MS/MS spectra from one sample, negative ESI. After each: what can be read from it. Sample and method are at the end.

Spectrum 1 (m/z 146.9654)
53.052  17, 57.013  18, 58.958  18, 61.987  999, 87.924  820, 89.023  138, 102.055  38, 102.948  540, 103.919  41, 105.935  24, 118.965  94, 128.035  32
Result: Likely inorganic or metal-containing ion. The spectrum may be mixed. Elutes at 1.4 min. Collision energy 30.

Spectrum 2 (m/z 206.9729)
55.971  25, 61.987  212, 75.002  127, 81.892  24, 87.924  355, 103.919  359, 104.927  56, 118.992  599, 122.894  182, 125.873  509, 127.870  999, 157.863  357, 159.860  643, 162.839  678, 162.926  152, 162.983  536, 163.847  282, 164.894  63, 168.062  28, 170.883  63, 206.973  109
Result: Likely inorganic or metal-containing ion. Elutes at 1.5 min. Collision energy 30.

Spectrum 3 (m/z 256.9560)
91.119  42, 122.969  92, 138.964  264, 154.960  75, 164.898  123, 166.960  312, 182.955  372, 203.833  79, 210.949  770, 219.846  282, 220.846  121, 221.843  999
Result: Likely inorganic or metal-containing ion. Elutes at 1.5 min. Collision energy 30.

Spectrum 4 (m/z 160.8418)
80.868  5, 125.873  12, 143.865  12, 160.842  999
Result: Likely inorganic or metal-containing ion. This scan alone may not settle the call. Elutes at 1.5 min. Collision energy 30.

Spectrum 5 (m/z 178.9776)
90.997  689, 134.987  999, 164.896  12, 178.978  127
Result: Likely inorganic or metal-containing ion. This scan alone may not settle the call. Elutes at 1.5 min. Collision energy 30.

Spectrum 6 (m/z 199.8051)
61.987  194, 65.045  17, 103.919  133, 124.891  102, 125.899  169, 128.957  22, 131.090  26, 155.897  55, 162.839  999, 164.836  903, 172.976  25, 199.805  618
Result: Likely inorganic or metal-containing ion. This scan alone may not settle the call. Elutes at 1.5 min. Collision energy 30.

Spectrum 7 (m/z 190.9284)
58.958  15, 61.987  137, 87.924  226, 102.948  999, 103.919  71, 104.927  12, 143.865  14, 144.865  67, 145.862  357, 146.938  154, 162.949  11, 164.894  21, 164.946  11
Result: Likely inorganic or metal-containing ion. Elutes at 1.5 min. Collision energy 30.

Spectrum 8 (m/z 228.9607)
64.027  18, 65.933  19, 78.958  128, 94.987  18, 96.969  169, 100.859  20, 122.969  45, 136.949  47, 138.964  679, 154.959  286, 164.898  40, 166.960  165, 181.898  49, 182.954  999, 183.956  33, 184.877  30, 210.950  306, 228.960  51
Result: Likely inorganic or metal-containing ion. Elutes at 1.5 min. Collision energy 30.

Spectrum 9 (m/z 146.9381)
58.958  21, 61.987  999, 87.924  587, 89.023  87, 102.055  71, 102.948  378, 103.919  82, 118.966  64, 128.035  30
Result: Likely inorganic or metal-containing ion. Elutes at 1.5 min. Collision energy 30.

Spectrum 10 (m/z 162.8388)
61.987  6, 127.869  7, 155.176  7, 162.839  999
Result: Likely inorganic or metal-containing ion. This scan alone may not settle the call. Elutes at 1.5 min. Collision energy 30.

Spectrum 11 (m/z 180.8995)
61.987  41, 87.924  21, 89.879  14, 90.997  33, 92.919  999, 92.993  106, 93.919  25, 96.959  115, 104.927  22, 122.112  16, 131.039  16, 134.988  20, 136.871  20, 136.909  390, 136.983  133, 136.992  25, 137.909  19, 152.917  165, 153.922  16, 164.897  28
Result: Likely inorganic or metal-containing ion. Elutes at 1.5 min. Collision energy 30.

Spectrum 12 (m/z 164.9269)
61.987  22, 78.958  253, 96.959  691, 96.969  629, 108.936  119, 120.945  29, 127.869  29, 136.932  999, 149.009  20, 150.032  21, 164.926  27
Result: Likely inorganic or metal-containing ion. The spectrum may be mixed. Elutes at 1.5 min. Collision energy 30.

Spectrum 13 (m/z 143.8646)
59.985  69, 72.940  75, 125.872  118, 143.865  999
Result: Likely inorganic or metal-containing ion. This scan alone may not settle the call. Elutes at 1.5 min. Collision energy 30.

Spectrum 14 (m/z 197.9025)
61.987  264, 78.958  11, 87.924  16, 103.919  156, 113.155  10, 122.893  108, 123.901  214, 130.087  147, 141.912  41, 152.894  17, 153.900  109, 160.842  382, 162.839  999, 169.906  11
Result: Likely inorganic or metal-containing ion. The spectrum may be mixed. Elutes at 1.5 min. Collision energy 30.

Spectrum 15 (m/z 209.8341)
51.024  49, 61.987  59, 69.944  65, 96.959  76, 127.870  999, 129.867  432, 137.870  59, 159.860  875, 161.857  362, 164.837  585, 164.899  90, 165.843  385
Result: Likely inorganic or metal-containing ion. Elutes at 1.5 min. Collision energy 30.

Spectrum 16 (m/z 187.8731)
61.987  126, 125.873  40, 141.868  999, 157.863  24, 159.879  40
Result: Likely inorganic or metal-containing ion. The spectrum may be mixed. Elutes at 1.5 min. Collision energy 30.

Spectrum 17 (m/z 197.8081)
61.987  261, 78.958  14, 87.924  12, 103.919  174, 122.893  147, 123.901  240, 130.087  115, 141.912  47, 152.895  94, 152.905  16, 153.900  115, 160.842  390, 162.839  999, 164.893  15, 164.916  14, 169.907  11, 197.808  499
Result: Likely inorganic or metal-containing ion. This scan alone may not settle the call. Elutes at 1.5 min. Collision energy 30.

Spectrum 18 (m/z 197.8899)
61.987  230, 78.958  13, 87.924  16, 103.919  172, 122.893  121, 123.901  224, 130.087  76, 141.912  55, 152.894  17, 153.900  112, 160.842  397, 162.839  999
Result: Likely inorganic or metal-containing ion. The spectrum may be mixed. Elutes at 1.5 min. Collision energy 30.

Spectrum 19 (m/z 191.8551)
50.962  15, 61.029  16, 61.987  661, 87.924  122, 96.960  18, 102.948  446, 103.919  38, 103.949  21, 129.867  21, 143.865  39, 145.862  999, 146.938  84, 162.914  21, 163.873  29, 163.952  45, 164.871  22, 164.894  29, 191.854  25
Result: Likely inorganic or metal-containing ion. Elutes at 1.5 min. Collision energy 30.

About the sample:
Mass spectrometer: Thermo Q Exactive Orbitrap
Method: negative mode, reversed phase
Run type: pooled QC
Sample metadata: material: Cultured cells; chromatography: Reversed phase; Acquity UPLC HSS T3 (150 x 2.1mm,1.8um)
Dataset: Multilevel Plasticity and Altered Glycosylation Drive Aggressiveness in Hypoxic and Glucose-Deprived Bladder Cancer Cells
